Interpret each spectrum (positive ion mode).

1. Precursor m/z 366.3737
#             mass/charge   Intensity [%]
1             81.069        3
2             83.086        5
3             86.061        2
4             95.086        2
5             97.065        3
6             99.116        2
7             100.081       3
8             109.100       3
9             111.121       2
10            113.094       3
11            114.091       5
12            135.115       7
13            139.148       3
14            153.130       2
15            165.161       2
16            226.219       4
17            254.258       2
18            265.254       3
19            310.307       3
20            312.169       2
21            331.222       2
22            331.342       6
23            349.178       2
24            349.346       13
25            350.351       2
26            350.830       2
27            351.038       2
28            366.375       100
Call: Probably FA 24:1 amide, C24H47NO, as [M+H]+. RT 735 s.

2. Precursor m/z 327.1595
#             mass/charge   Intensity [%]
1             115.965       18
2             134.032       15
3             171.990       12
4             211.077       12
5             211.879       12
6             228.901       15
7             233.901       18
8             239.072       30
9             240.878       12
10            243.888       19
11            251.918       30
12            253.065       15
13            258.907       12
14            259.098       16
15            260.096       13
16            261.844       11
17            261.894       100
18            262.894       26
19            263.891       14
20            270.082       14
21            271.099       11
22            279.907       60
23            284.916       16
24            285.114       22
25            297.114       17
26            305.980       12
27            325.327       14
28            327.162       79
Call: Best ion formula, uncertain: C20H23O4+. Much of the strong signal is not assigned to this ion. RT 737 s.

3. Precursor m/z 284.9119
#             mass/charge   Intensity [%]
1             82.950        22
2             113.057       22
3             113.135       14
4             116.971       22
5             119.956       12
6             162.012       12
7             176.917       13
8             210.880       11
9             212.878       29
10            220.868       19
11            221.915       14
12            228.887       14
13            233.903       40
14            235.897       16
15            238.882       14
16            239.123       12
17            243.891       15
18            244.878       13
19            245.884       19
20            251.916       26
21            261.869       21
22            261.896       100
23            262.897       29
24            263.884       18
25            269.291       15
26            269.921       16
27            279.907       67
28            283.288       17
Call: Likely inorganic or metal-containing ion. A better scan would help confirm this. Confidence 0.60. RT 738 s.

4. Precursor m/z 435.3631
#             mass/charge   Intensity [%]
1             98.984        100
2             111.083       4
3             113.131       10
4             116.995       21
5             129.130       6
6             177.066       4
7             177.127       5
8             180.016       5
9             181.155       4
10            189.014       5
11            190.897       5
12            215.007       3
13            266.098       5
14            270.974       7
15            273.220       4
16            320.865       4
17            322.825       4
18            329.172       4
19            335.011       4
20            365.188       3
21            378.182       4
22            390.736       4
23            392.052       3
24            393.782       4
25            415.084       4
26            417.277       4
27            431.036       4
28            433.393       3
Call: Best ion formula, uncertain: C24H52O4P+. Class: Organic phosphoric acids and derivatives. Confidence 0.69. RT 740 s.
Fragment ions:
  98.984: H4O4P+
  113.131: C8H17+
  177.066: C7H14O3P+
  177.127: C12H17O+
Possible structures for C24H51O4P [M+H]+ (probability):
  Tris(2-ethylhexyl)phosphate, CCCCC(CC)COP(=O)(OCC(CC)CCCC)OCC(CC)CCCC: 24%
  something else: 76%

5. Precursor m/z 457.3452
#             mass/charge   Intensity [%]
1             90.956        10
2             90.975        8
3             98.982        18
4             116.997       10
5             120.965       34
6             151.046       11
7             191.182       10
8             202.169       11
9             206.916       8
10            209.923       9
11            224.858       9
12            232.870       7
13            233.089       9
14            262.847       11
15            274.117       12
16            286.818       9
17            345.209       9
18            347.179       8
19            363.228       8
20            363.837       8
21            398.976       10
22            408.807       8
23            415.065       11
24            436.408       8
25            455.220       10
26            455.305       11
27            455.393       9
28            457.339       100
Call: Best ion formula, uncertain: C24H51NaO4P+. A better scan would help confirm this. Much of the strong signal is not assigned to this ion. RT 741 s.

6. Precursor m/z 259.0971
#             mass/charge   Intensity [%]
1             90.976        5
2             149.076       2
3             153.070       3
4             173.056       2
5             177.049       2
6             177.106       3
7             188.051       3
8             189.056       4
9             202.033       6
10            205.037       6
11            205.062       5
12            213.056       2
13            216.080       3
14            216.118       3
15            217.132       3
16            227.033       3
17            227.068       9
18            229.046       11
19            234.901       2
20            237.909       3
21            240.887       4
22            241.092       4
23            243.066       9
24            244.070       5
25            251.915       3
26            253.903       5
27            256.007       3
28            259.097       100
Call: Best ion formula, uncertain: C15H15O4+. RT 743 s.

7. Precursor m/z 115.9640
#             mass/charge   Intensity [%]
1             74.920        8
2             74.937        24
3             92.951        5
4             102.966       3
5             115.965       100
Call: Likely inorganic or metal-containing ion. Confidence 0.80. RT 745 s.

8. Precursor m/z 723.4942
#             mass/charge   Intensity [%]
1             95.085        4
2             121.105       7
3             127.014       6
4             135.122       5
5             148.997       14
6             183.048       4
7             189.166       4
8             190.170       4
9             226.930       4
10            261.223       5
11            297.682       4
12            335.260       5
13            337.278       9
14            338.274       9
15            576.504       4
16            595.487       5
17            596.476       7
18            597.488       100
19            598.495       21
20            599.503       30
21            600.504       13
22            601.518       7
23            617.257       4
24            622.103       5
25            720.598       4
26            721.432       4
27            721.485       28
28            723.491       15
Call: C41H72O8P+; most likely C41H71O8P as [M+H]+. No structure assigned. Class: Glycerophospholipids. Confidence 0.86. RT 748 s.
Fragment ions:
  95.085: C7H11+
  261.223: C18H29O+
  335.260: C21H35O3+
  595.487: C36H68O4P+
  599.503: C39H67O4+
  601.518: C39H69O4+
  723.491: precursor
Possible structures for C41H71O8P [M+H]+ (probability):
  CCC=CCC=CCC=CCCCCCCCC(=O)OC(COC(=O)CCCCCCCC=CCC=CCCCCC)COP(=O)(O)OCC: 30%
  something else: 70%

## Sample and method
Organism: Citrus sinensis
MS platform: maXis 4G
Preparation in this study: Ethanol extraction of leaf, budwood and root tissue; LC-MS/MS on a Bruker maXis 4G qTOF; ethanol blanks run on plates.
Sample metadata: disease rating: 1.5; strain: Hamlin scion; genotype: rootstock Swingle; setting: orchard grove; extract: ethanol; material: Leaf; health: Survivor
Project: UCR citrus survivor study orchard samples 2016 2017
